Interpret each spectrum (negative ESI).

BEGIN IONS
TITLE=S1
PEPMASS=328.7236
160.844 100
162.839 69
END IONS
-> Likely inorganic or metal-containing ion. A better scan would help confirm this. tR 293 s.

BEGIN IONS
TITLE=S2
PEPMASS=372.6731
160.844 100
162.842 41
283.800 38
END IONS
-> Likely inorganic or metal-containing ion. A better scan would help confirm this. tR 302 s.

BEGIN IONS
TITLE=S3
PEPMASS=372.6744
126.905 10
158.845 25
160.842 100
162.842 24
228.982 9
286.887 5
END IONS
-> Likely inorganic or metal-containing ion. A better scan would help confirm this. tR 321 s.

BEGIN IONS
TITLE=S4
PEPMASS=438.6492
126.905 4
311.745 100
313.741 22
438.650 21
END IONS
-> Likely inorganic or metal-containing ion. A better scan would help confirm this. tR 51 s.

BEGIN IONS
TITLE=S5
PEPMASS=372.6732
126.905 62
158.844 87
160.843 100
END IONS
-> Likely inorganic or metal-containing ion. A better scan would help confirm this. tR 303 s.

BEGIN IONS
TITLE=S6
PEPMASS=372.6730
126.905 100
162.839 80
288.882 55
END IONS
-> Likely inorganic or metal-containing ion. A better scan would help confirm this. tR 299 s.

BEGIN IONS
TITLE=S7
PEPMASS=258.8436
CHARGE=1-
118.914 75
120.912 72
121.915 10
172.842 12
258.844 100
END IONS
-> Likely inorganic or metal-containing ion. A better scan would help confirm this. tR 53 s.

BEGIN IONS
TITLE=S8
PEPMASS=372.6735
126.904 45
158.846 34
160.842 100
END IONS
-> Likely inorganic or metal-containing ion. A better scan would help confirm this. tR 298 s.

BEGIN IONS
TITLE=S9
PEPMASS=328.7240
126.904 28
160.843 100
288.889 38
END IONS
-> Likely inorganic or metal-containing ion. A better scan would help confirm this. tR 295 s.

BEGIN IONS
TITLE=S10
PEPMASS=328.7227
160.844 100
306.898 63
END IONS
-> Likely inorganic or metal-containing ion. A better scan would help confirm this. tR 287 s.

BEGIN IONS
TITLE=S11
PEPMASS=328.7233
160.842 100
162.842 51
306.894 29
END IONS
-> Likely inorganic or metal-containing ion. tR 297 s.

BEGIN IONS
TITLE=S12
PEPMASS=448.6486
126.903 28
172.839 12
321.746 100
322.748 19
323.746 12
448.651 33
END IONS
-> Likely inorganic or metal-containing ion. A better scan would help confirm this. tR 49 s.

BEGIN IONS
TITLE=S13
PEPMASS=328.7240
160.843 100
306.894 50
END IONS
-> Likely inorganic or metal-containing ion. A better scan would help confirm this. tR 285 s.

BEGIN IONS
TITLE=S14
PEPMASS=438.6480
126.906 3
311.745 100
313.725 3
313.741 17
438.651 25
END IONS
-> Likely inorganic or metal-containing ion. A better scan would help confirm this. tR 52 s.

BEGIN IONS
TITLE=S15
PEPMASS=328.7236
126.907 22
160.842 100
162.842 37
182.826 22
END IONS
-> Likely inorganic or metal-containing ion. tR 294 s.

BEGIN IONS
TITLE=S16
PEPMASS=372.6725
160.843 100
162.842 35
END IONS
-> Likely inorganic or metal-containing ion. A better scan would help confirm this. tR 308 s.

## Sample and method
Organism or sample type: Asparagopsis taxiformis
Mass spectrometer: Bruker timsTOF
Study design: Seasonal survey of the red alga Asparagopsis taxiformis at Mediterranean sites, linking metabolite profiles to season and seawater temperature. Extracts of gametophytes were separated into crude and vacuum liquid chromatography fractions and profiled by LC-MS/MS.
Sampling year: 2022
Material: gametophyte thalli
Time: Summer
Sample: fractiontype: B'
Dataset: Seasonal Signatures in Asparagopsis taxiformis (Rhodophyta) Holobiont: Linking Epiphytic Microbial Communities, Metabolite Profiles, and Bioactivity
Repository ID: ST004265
